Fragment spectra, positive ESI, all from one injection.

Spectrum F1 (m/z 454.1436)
Large [over 20%]: 146.0604 [C9H8NO+] 157.0765 [C10H9N2+] 166.9860 170.0967 171.1043 174.0918 175.0863 186.0918 [C12H12NO+] 203.0810 234.0588 [C12H12NO2S+]
Call: Likely formula C23H23N3O5S ([M+H]+, ion C23H24N3O5S+). It comes off at 1074 s.
Candidates for C23H23N3O5S [M+H]+, with the chance of each: CN(C)c1cccc2c(S(=O)(=O)NC(Cc3c[nH]c4ccc(O)cc34)C(=O)O)cccc12 (in silico) (0.11) | none of these (0.89)

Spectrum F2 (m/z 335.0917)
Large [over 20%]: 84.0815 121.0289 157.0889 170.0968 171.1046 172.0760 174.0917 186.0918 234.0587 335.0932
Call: Reads as calcium adduct ion (CaC15H18N3O2Na+). It comes off at 1075 s.

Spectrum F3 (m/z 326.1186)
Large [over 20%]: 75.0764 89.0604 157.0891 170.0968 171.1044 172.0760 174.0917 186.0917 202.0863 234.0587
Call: Fragments with one fitting formula: 89.0604 C4H9O2+. Often a marker: 89.0604 (polyethylene glycol unit); isomers are possible. It comes off at 1076 s.

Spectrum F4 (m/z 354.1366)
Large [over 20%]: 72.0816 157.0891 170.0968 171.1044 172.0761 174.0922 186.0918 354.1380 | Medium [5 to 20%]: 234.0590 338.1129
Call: Fragments with one fitting formula: 72.0816 C4H10N+. It comes off at 1076 s.

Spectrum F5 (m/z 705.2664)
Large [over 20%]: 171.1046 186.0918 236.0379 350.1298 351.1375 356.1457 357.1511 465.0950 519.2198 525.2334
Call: Tentative formulas, best first: C35H40F3N2O10+ 0.81. Top candidate: [M+H]+ of C35H39F3N2O10. It comes off at 1076 s.

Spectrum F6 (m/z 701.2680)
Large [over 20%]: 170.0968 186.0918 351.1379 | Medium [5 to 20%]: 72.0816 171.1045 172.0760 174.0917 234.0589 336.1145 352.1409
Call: The ion at 351.1379 would be the monomer if this is a proton-bound dimer. Fragments with one fitting formula: 72.0816 C4H10N+. It comes off at 1076 s.

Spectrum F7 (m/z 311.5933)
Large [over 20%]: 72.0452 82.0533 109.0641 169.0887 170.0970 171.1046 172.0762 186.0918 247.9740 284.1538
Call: Fragments with one fitting formula: 72.0452 C3H6NO+. It comes off at 1076 s.

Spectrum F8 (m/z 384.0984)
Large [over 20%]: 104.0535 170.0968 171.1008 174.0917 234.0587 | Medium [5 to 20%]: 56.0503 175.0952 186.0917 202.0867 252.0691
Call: Fragments with one fitting formula: 56.0503 C3H6N+. It comes off at 1075 s.

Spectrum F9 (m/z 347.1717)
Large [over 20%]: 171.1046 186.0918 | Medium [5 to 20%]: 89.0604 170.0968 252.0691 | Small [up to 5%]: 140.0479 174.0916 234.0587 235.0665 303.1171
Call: Fragments with one fitting formula: 89.0604 C4H9O2+. Tentative formulas, best first: C17H23N4O4+ 0.77. Top candidate: [M+H]+ of C17H22N4O4. It comes off at 1075 s.

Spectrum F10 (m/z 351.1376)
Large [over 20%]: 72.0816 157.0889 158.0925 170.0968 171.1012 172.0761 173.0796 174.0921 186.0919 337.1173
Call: Fragments with one fitting formula: 158.0925 C6H12N3O2+, 72.0816 C4H10N+. It comes off at 1075 s.

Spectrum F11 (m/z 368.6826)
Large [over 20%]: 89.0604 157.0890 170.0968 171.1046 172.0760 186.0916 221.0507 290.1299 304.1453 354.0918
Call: Fragments with one fitting formula: 89.0604 C4H9O2+. Often a marker: 89.0604 (polyethylene glycol unit); isomers are possible. It comes off at 1075 s.

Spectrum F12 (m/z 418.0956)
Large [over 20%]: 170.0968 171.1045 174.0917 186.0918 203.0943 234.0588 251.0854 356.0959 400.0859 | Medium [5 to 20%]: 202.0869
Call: Losses from the precursor: H2O to 400.0859. It comes off at 1074 s.

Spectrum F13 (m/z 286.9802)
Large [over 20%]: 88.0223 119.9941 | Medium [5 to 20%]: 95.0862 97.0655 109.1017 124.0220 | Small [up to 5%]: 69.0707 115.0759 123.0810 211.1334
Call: Not annotated. It comes off at 1075 s.

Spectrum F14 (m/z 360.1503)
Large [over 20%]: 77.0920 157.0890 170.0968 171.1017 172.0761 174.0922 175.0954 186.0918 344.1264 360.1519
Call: No confident match or formula. It comes off at 1075 s.

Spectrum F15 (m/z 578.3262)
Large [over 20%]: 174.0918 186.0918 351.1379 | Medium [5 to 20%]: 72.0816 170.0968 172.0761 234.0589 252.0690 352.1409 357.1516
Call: Fragments with one fitting formula: 72.0816 C4H10N+. It comes off at 1076 s.

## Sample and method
Source given for the study: environmental samples
Method: amino acid targeted analysis
Material: fracking fluid
Project: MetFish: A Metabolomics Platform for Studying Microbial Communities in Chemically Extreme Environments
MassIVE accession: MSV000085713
